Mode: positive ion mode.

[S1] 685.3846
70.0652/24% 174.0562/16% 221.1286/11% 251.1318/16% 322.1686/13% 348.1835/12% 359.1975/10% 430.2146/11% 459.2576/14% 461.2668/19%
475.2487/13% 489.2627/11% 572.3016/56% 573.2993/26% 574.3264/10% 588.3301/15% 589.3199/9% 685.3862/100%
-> Fragments with one fitting formula: 70.0652 C4H8N+. Elutes at 96 s.

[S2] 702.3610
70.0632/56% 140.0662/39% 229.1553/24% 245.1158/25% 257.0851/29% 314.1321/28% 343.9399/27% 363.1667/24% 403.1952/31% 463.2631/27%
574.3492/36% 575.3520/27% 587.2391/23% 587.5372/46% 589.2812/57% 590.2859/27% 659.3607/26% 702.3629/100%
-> Precursor loses HNCO to 659.3607. Elutes at 106 s.

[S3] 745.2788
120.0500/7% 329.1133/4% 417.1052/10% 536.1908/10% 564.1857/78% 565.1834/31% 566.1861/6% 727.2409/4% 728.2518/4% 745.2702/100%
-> Ranked ion formulas (unconfirmed): C36H45N2O15+, score 0.25. Elutes at 81 s.

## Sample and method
Sample origin: Antarctic bacteria
MS platform: Agilent QTOF
Preparation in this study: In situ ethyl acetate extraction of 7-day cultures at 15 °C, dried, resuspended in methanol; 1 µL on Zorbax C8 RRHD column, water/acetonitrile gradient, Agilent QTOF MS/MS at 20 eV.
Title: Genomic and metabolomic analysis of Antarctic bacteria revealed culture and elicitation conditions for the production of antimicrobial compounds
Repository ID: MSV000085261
